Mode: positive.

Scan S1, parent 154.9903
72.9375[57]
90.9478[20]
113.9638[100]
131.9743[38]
Likely inorganic or metal-containing ion. (p = 0.80). Retention 353 s.

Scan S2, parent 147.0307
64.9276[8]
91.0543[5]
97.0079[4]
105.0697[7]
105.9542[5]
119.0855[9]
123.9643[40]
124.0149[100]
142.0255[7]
No formula scored well. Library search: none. Retention 428 s.

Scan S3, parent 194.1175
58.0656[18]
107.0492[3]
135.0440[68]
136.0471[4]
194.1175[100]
[M]+ of C11H16NO2; best candidate, uncertain: (4-carboxyphenyl)methyl-trimethylazanium, C[N+](C)(C)Cc1ccc(C(=O)O)cc1. (p = 0.57). Retention 371 s.
Chance of each structure for C11H16NO2 [M]+: (4-carboxyphenyl)methyl-trimethylazanium, C[N+](C)(C)Cc1ccc(C(=O)O)cc1 0.57 | (3-carboxyphenyl)methyl-trimethylazanium, C[N+](C)(C)Cc1cccc(C(=O)O)c1 0.06 | something else 0.37
Annotated peaks: m/z 58.0656 C3H8N+ loss of C8H8O2 | m/z 107.0492 C7H7O+ loss of C4H9NO | m/z 135.0440 C8H7O2+ loss of C3H9N | m/z 194.1175 C11H16NO2+ (precursor)

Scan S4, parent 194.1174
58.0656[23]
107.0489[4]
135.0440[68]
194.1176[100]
[M]+ of C11H16NO2; best candidate, uncertain: (4-carboxyphenyl)methyl-trimethylazanium, C[N+](C)(C)Cc1ccc(C(=O)O)cc1. (p = 0.58). Retention 401 s.
Chance of each structure for C11H16NO2 [M]+: (4-carboxyphenyl)methyl-trimethylazanium, C[N+](C)(C)Cc1ccc(C(=O)O)cc1 0.58 | (3-carboxyphenyl)methyl-trimethylazanium, C[N+](C)(C)Cc1cccc(C(=O)O)c1 0.06 | something else 0.36
Annotated peaks: m/z 58.0656 C3H8N+ loss of C8H8O2 | m/z 107.0489 C7H7O+ loss of C4H9NO | m/z 135.0440 C8H7O2+ loss of C3H9N | m/z 194.1176 C11H16NO2+ (precursor)

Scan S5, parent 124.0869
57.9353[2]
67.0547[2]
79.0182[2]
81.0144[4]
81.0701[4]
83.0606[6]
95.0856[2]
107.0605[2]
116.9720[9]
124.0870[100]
Ion formula C6H10N3+; adduct and structure open. Retention 451 s.

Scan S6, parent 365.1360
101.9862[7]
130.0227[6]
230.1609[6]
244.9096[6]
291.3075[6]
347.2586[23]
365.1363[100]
Tentative composition C20H22NaO5+. A better scan would help confirm this. Retention 387 s.

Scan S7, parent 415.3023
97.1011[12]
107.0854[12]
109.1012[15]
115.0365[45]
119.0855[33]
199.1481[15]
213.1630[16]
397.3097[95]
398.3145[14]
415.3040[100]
Fragments with one fitting formula: 119.0855 C9H11+, 109.1012 C8H13+, 107.0854 C8H11+, 97.1011 C7H13+. No formula scored well. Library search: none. Retention 381 s.

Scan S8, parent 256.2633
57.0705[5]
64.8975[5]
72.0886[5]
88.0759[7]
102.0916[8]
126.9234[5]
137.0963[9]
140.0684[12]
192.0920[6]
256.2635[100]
Likely formula C16H33NO ([M+H]+, ion C16H34NO+). Retention 451 s.

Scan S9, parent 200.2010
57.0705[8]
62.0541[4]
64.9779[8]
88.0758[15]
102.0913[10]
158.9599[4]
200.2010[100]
Likely Dodecanamide, CCCCCCCCCCCC(N)=O or a close isomer (C12H25NO, [M+H]+). (p = 0.78). Retention 356 s.
Chance of each structure for C12H25NO [M+H]+: Dodecanamide, CCCCCCCCCCCC(N)=O 0.78 | something else 0.22
Annotated peaks: m/z 57.0705 C4H9+ loss of C8H17NO | m/z 88.0758 C4H10NO+ loss of C8H16 | m/z 102.0913 C5H12NO+ loss of C7H14 | m/z 200.2010 C12H26NO+ (precursor)

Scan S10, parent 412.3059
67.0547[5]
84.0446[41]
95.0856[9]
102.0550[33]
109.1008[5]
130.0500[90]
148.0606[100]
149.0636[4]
A weak lead: FA 18:1 amide of glutamic acid, C23H41NO5, [M+H]+. (p = 0.52). Retention 360 s.
Annotated peaks: m/z 67.0547 C5H7+ | m/z 84.0446 C4H6NO+ | m/z 95.0856 C7H11+ | m/z 102.0550 C4H8NO2+ | m/z 109.1008 C8H13+ | m/z 130.0500 C5H8NO3+ | m/z 148.0606 C5H10NO4+

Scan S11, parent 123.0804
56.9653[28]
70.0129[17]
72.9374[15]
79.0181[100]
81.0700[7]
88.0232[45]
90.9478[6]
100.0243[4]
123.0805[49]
Likely formula C8H10O ([M+H]+, ion C8H11O+). Retention 421 s.

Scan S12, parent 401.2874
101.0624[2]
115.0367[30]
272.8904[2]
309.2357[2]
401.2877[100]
Likely formula C20H42O6 ([M+Na]+, ion C20H42NaO6+). A better scan would help confirm this. (p = 0.80). Retention 362 s.
Annotated peaks: m/z 115.0367 C3H8NaO3+ | m/z 401.2877 C20H42NaO6+ (precursor)

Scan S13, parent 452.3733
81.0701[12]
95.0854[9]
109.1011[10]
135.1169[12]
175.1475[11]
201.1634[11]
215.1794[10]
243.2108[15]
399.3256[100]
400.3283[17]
[M+NH4]+ of C27H46O4; a weak lead is 3beta,7beta-Dihydroxy-5beta-cholestan-26-oic acid, CC(CCCC(C)C1CCC2C3C(O)CC4CC(O)CCC4(C)C3CCC12C)C(=O)O or something close to it. (p = 0.51). Retention 403 s.
Chance of each structure for C27H46O4 [M+NH4]+: 3beta,12alpha-Dihydroxy-5beta-cholestan-26-oic acid, CC(CCCC(C)C1CCC2C3CCC4CC(O)CCC4(C)C3CC(O)C12C)C(=O)O 0.15 | 3beta,7beta-Dihydroxy-5beta-cholestan-26-oic acid, CC(CCCC(C)C1CCC2C3C(O)CC4CC(O)CCC4(C)C3CCC12C)C(=O)O 0.12 | something else 0.73
Annotated peaks: m/z 81.0701 C6H9+ | m/z 95.0854 C7H11+ | m/z 109.1011 C8H13+ | m/z 135.1169 C10H15+ | m/z 175.1475 C13H19+ | m/z 201.1634 C15H21+ | m/z 215.1794 C16H23+ | m/z 243.2108 C18H27+ | m/z 399.3256 C27H43O2+ loss of 2 H2O + NH3

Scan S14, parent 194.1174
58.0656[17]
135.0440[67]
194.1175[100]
[M]+ of C11H16NO2; best candidate, uncertain: (4-carboxyphenyl)methyl-trimethylazanium, C[N+](C)(C)Cc1ccc(C(=O)O)cc1. (p = 0.58). Retention 432 s.
Chance of each structure for C11H16NO2 [M]+: (4-carboxyphenyl)methyl-trimethylazanium, C[N+](C)(C)Cc1ccc(C(=O)O)cc1 0.58 | (3-carboxyphenyl)methyl-trimethylazanium, C[N+](C)(C)Cc1cccc(C(=O)O)c1 0.06 | something else 0.36
Annotated peaks: m/z 58.0656 C3H8N+ loss of C8H8O2 | m/z 135.0440 C8H7O2+ loss of C3H9N | m/z 194.1175 C11H16NO2+ (precursor)

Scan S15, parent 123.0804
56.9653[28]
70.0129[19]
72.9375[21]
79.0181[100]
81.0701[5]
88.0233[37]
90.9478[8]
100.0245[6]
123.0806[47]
Likely formula C8H10O ([M+H]+, ion C8H11O+). Retention 359 s.

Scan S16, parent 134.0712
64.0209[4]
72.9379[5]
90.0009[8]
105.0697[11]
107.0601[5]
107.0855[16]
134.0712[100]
Tentative composition C7H8N3+. A better scan would help confirm this. Retention 432 s.

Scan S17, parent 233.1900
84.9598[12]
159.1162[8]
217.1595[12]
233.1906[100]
Tentative composition C16H25O+. (p = 0.81). Retention 346 s.
Chance of each structure for C16H24O [M+H]+: 1,1,3,3-tetramethyl-6-propan-2-yl-2H-inden-5-ol, CC(C)c1cc2c(cc1O)C(C)(C)CC2(C)C 0.12 | CC(C)(C)OC1CC2CC1C1C3C=CC(C3)C21 0.03 | something else 0.85
Annotated peaks: m/z 159.1162 C12H15+ loss of C4H10O | m/z 217.1595 C15H21O+ loss of CH4 | m/z 233.1906 C16H25O+ (precursor)

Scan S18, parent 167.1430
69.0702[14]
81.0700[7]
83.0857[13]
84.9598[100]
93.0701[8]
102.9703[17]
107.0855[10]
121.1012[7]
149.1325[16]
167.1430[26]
Ion formula C11H19O+; adduct and structure open. Some main peaks are unassigned, so the spectrum may be mixed. Retention 414 s.

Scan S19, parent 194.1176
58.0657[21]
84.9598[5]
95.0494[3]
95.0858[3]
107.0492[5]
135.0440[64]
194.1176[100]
[M]+ of C11H16NO2; best candidate, uncertain: (4-carboxyphenyl)methyl-trimethylazanium, C[N+](C)(C)Cc1ccc(C(=O)O)cc1. (p = 0.56). Retention 340 s.
Chance of each structure for C11H16NO2 [M]+: (4-carboxyphenyl)methyl-trimethylazanium, C[N+](C)(C)Cc1ccc(C(=O)O)cc1 0.56 | (3-carboxyphenyl)methyl-trimethylazanium, C[N+](C)(C)Cc1cccc(C(=O)O)c1 0.06 | something else 0.38
Annotated peaks: m/z 58.0657 C3H8N+ loss of C8H8O2 | m/z 95.0494 C6H7O+ loss of C5H9NO | m/z 95.0858 C7H11+ loss of C4H5NO2 | m/z 107.0492 C7H7O+ loss of C4H9NO | m/z 135.0440 C8H7O2+ loss of C3H9N | m/z 194.1176 C11H16NO2+ (precursor)

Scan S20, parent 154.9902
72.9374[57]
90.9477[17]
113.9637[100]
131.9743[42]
Likely inorganic or metal-containing ion. (p = 0.80). Retention 435 s.

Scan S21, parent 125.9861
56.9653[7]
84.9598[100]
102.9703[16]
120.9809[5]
Reads as calcium adduct ion (CaC3H4NO2+). (p = 0.65). Retention 432 s.

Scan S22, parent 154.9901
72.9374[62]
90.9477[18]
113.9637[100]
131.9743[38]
Likely inorganic or metal-containing ion. (p = 0.80). Retention 390 s.

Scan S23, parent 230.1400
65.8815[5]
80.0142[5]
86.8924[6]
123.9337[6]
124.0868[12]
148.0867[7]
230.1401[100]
Ion formula C12H16N5+; adduct and structure open. A better scan would help confirm this. Retention 448 s.

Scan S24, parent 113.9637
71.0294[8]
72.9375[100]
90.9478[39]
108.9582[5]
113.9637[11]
Reads as iron adduct ion (FeC2H4NO+). (p = 0.97). Retention 363 s.

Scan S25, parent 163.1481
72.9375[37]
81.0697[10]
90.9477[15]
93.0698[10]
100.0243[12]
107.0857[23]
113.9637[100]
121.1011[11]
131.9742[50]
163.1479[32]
Ion formula C12H19+; adduct and structure open. A better scan would help confirm this. Some main peaks are unassigned, so the spectrum may be mixed. Retention 409 s.

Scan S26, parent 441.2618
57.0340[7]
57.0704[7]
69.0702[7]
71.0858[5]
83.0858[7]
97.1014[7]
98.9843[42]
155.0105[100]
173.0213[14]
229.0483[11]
A weak lead: LPG O-14:1, C20H41O8P, [M+H]+. (p = 0.64). Retention 354 s.
Annotated peaks: m/z 57.0340 C3H5O+ | m/z 57.0704 C4H9+ | m/z 69.0702 C5H9+ | m/z 71.0858 C5H11+ | m/z 83.0858 C6H11+ | m/z 97.1014 C7H13+ | m/z 98.9843 H4O4P+ | m/z 155.0105 C3H8O5P+ | m/z 173.0213 C3H10O6P+

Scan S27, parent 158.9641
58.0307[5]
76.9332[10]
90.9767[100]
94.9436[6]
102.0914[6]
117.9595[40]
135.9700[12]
Likely inorganic or metal-containing ion. (p = 0.80). Retention 442 s.

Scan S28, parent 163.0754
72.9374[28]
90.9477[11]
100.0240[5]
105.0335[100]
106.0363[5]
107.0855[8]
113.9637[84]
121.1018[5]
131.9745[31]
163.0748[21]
Ion formula C10H11O2+; adduct and structure open. Some main peaks are unassigned, so the spectrum may be mixed. Retention 387 s.

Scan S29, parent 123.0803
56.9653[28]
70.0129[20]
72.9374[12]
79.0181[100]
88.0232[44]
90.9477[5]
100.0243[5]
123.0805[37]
Likely formula C8H10O ([M+H]+, ion C8H11O+). Retention 390 s.

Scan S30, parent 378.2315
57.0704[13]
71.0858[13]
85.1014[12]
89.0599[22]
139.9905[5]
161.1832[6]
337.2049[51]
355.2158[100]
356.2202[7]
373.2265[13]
Fragments with one fitting formula: 89.0599 C4H9O2+, 85.1014 C6H13+, 71.0858 C5H11+, 57.0704 C4H9+. Commonly read as 89.0599 (polyethylene glycol unit), though other structures fit. No formula scored well. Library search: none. Retention 425 s.

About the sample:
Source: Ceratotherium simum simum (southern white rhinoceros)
Acquired on: Q Exactive
Sample metadata: health: healthy; material: feces; sex: female; method: C18 reverse phase, positive ESI, Q Exactive; setting: zoo; latitude and longitude as deposited: 32.88 N, 117.23 W; extract: methanol-water (1:1)
Title: SD Zoo - Rhino fecal samples 2019
Keywords: Rhino, fecal
